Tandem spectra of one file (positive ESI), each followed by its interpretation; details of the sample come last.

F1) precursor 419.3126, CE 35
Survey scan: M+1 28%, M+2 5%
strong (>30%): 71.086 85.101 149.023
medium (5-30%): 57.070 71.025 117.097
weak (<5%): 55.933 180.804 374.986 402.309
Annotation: Ion C26H43O4+, likely [M+H]+ of C26H42O4; structure open. Class: Benzene and substituted derivatives. Retention time: 18.8 min.
Annotated peaks: m/z 149.023 C8H5O3+; m/z 85.101 C6H13+; m/z 71.086 C5H11+; m/z 57.070 C4H9+
Possible structures for C26H42O4 [M+H]+ (probability): 0.30 Diisononyl phthalate, CC(C)CCCCCCOC(=O)c1ccccc1C(=O)OCCCCCCC(C)C; 0.05 Bis(3,5,5-trimethylhexyl) phthalate, CC(CCOC(=O)c1ccccc1C(=O)OCCC(C)CC(C)(C)C)CC(C)(C)C; 0.03 bis(2,4-dimethylheptyl) benzene-1,2-dicarboxylate, CCCC(C)CC(C)COC(=O)c1ccccc1C(=O)OCC(C)CC(C)CCC; 0.62 other

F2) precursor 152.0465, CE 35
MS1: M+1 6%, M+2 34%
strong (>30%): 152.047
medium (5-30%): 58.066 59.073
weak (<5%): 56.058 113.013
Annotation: Ion C6H11KNO+, likely [M+K]+ of C6H11NO; structure open. Another ion of the same compound would help confirm this. Retention time: 20.6 min.
Annotated peaks: m/z 152.047 C6H11KNO+ (precursor); m/z 58.066 C3H8N+ loss of C3H3KO

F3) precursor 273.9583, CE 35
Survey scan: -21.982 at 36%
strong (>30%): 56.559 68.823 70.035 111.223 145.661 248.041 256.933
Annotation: Best ion formula, uncertain: C5H6ClN5NaOS2+. This scan alone may not settle the call. Some main peaks are unassigned, so the spectrum may be mixed. Retention time: 21.8 min.

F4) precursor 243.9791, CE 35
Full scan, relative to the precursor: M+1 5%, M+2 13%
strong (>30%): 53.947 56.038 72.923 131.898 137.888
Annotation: Reads as inorganic or metal-containing ion. Retention time: 18.9 min.

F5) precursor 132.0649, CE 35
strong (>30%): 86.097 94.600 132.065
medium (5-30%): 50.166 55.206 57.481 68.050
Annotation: Ion formula C5H10NO3+; adduct and structure open. This scan alone may not settle the call. Some main peaks are unassigned, so the spectrum may be mixed. The spectrum may be mixed. Retention time: 20.2 min.

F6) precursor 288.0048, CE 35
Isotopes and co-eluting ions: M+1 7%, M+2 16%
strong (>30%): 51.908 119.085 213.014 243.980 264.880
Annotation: Reads as inorganic or metal-containing ion. Retention time: 19.6 min.

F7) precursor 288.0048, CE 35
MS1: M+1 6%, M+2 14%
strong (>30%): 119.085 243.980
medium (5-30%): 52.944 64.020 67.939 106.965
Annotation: Reads as inorganic or metal-containing ion. Retention time: 19.2 min.

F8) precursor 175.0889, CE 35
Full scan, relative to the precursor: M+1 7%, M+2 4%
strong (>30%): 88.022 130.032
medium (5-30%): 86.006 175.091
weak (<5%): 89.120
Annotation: [M+H]+ of C7H14N2OS; best candidate, uncertain: N,N-dimethylmorpholine-4-carbothioamide, CN(C)C(=S)N1CCOCC1. Retention time: 18.5 min.
Annotated peaks: m/z 175.091 C7H15N2OS+ (precursor); m/z 130.032 C5H8NOS+ loss of C2H7N; m/z 88.022 C3H6NS+ loss of C4H9NO; m/z 86.006 C3H4NS+ loss of C4H11NO
Possible structures for C7H14N2OS [M+H]+ (probability): 0.59 N,N-dimethylmorpholine-4-carbothioamide, CN(C)C(=S)N1CCOCC1; 0.41 other

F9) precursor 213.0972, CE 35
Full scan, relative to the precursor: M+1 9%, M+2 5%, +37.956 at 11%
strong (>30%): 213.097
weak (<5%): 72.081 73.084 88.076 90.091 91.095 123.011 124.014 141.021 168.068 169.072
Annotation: Ion formula C7H18NO4S+; adduct and structure open. Class: Organic sulfonic acids and derivatives. What was isolated is the M+1 isotope of that ion. Retention time: 20.0 min.

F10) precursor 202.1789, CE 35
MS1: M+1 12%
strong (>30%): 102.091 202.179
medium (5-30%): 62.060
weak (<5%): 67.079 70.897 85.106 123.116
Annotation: [M+H]+ of C11H23NO2, probably 4-Hydroxy-1-(2-hydroxyethyl)-2,2,6,6-tetramethylpiperidine, CC1(C)CC(O)CC(C)(C)N1CCO. Class: Piperidines. Retention time: 19.3 min.
Annotated peaks: m/z 202.179 C11H24NO2+ (precursor); m/z 123.116 C9H15+ loss of C2H9NO2; m/z 102.091 C5H12NO+; m/z 62.060 C2H8NO+
Possible structures for C11H23NO2 [M+H]+ (probability): 0.77 4-Hydroxy-1-(2-hydroxyethyl)-2,2,6,6-tetramethylpiperidine, CC1(C)CC(O)CC(C)(C)N1CCO; 0.04 1-(2-hydroxyethyl)-2,2,5,6-tetramethylpiperidin-4-ol, CC1C(O)CC(C)(C)N(CCO)C1C; 0.04 1-(2-hydroxyethyl)-2,2,5,5-tetramethylpiperidin-4-ol, CC1(C)CN(CCO)C(C)(C)CC1O; 0.15 other

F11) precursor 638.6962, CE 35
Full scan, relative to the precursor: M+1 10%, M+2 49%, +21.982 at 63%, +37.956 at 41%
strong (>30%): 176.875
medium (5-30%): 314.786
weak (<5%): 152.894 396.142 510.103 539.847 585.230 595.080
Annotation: Reads as inorganic or metal-containing ion. Retention time: 19.4 min.

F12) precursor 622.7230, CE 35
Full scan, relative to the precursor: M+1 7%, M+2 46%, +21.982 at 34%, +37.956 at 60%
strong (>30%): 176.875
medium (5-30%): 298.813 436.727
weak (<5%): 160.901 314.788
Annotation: Reads as inorganic or metal-containing ion. Retention time: 19.0 min.

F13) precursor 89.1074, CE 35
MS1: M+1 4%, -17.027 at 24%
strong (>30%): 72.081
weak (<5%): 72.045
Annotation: Best ion formula, uncertain: C4H13N2+. Class: Organonitrogen compounds. Retention time: 18.6 min.
Annotated peaks: m/z 72.081 C4H10N+ loss of NH3
Possible structures for C4H12N2 [M+H]+ (probability): 0.14 Putrescine, NCCCCN; 0.05 1,1-Dimethylethylenediamine, CN(C)CCN; 0.03 N-Ethylethylenediamine, CCNCCN; 0.78 other

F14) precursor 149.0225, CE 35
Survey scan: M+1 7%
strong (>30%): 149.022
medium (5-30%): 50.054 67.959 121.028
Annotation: Best ion formula, uncertain: C8H5O3+. Retention time: 20.1 min.

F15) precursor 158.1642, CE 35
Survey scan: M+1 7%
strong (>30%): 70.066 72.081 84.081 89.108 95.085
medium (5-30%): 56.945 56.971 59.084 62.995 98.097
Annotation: Ion C8H20N3+, likely [M+H]+ of C8H19N3; structure open. Class: Organonitrogen compounds. This scan alone may not settle the call. Retention time: 18.6 min.
Annotated peaks: m/z 98.097 C6H12N+ loss of C2H8N2; m/z 89.108 C4H13N2+ loss of C4H7N; m/z 84.081 C5H10N+ loss of C3H10N2; m/z 72.081 C4H10N+ loss of C4H10N2; m/z 70.066 C4H8N+ loss of C4H12N2
Possible structures for C8H19N3 [M+H]+ (probability): 0.14 NCC=CCNCCCCN (in silico); 0.03 CNCCCNCC=CCN (in silico); 0.83 other

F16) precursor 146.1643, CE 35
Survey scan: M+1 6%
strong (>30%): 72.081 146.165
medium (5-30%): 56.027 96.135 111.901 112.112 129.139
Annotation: [M+H]+ of C7H19N3; probably spermidine, NCCCCNCCCN or a near isomer. Class: Organonitrogen compounds. Retention time: 19.5 min.
Annotated peaks: m/z 146.165 C7H20N3+ (precursor); m/z 129.139 C7H17N2+ loss of NH3; m/z 72.081 C4H10N+ loss of C3H10N2
Possible structures for C7H19N3 [M+H]+ (probability): 0.44 spermidine, NCCCCNCCCN; 0.56 other

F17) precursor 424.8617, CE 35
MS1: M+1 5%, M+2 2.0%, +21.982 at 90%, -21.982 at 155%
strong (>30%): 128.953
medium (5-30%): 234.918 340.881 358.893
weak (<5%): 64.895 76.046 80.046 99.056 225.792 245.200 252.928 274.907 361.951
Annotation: Reads as inorganic or metal-containing ion. Retention time: 18.4 min.

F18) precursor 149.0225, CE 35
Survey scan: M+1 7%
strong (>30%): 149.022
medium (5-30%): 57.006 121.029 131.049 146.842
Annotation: Best ion formula, uncertain: C8H5O3+. Retention time: 18.8 min.

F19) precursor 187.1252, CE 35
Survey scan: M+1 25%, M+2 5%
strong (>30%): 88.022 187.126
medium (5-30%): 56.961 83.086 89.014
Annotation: Best ion formula, uncertain: C9H19N2S+. Retention time: 19.1 min.
Annotated peaks: m/z 187.126 C9H19N2S+ (precursor); m/z 88.022 C3H6NS+ loss of C6H13N; m/z 83.086 C6H11+
Possible structures for C9H18N2S [M+H]+ (probability): 0.04 3-butyl-2,3,6,7-tetrahydro-1,4-thiazepin-5-amine, CCCCC1CSCCC(N)=N1; 0.03 3-(2-methylpropyl)-2,3,6,7-tetrahydro-1,4-thiazepin-5-amine, CC(C)CC1CSCCC(N)=N1; 0.03 CSCC(N)=NC1CCCCC1 (in silico); 0.90 other

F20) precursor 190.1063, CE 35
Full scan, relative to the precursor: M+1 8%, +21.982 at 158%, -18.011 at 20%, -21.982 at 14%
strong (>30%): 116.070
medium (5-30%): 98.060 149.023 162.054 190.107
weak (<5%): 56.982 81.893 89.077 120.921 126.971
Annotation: Ion formula C8H16NO4+; adduct and structure open. Class: Carboxylic acids and derivatives. This scan alone may not settle the call. Retention time: 22.1 min.
Annotated peaks: m/z 190.107 C8H16NO4+ (precursor); m/z 116.070 C5H10NO2+ loss of C3H6O2; m/z 98.060 C5H8NO+ loss of C3H8O3

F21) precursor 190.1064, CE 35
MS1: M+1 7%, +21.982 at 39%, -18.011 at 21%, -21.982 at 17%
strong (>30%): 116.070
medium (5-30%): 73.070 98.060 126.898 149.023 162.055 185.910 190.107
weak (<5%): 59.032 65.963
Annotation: Ion formula C8H16NO4+; adduct and structure open. Class: Carboxylic acids and derivatives. This scan alone may not settle the call. Retention time: 20.5 min.
Annotated peaks: m/z 190.107 C8H16NO4+ (precursor); m/z 116.070 C5H10NO2+ loss of C3H6O2; m/z 98.060 C5H8NO+ loss of C3H8O3

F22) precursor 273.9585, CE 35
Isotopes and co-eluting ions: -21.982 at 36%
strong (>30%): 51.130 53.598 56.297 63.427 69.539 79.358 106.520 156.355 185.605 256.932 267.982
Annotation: Best ion formula, uncertain: C12H4Cl2FNNa+. This scan alone may not settle the call. Some main peaks are unassigned, so the spectrum may be mixed. Retention time: 21.4 min.

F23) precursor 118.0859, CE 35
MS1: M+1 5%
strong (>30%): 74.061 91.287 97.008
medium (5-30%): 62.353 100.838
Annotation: Ion formula C5H12NO2+; adduct and structure open. This scan alone may not settle the call. Some main peaks are unassigned, so the spectrum may be mixed. Retention time: 21.5 min.

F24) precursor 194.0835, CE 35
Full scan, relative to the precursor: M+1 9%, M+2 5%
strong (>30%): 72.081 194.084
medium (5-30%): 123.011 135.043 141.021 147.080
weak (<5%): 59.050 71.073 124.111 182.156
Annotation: Best ion formula, uncertain: C7H16NO3S+. Retention time: 18.3 min.
Annotated peaks: m/z 194.084 C7H16NO3S+ (precursor); m/z 123.011 C3H7O3S+ loss of C4H9N; m/z 72.081 C4H10N+; m/z 59.050 C3H7O+

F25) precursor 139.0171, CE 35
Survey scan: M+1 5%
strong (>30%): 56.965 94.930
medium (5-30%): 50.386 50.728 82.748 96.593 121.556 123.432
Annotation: Reads as inorganic or metal-containing ion. Retention time: 20.1 min.

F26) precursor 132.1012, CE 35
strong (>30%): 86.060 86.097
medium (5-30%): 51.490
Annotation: Ion C6H14NO2+, likely [M+H]+ of C6H13NO2; structure open. Class: Carboxylic acids and derivatives. This scan alone may not settle the call. The spectrum may be mixed. Retention time: 18.9 min.
Annotated peaks: m/z 86.097 C5H12N+ loss of CH2O2; m/z 86.060 C4H8NO+ loss of C2H6O
Possible structures for C6H13NO2 [M+H]+ (probability): 0.25 Leucine, CC(C)CC(N)C(=O)O; 0.05 Isoleucine, CCC(C)C(N)C(=O)O; 0.70 other

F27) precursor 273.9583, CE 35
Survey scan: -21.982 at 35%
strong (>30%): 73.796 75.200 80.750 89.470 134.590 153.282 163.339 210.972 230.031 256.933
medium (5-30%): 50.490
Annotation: Best ion formula, uncertain: C12H4Cl2FNNa+. This scan alone may not settle the call. Some main peaks are unassigned, so the spectrum may be mixed. Retention time: 20.9 min.

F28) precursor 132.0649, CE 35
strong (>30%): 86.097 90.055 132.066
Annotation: Ion C5H10NO3+, likely [M+H]+ of C5H9NO3; structure open. The spectrum may be mixed. Retention time: 22.1 min.

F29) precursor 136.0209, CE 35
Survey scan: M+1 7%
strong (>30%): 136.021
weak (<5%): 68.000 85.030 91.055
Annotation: Best ion formula, uncertain: C7H6NS+. Retention time: 19.4 min.

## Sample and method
Organism or sample type: Mus musculus
Acquired on: Thermo Q Exactive Orbitrap
Study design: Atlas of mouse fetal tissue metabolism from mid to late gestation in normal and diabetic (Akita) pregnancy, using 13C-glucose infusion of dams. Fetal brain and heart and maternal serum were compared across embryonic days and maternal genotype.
Sample metadata: material: fetal brain; time: embryonic day 15; genotype: Akita diabetic dam; treatment: 13C-glucose infusion of dam for 3 hours; health: diabetic pregnancy (hyperglycemic)
Data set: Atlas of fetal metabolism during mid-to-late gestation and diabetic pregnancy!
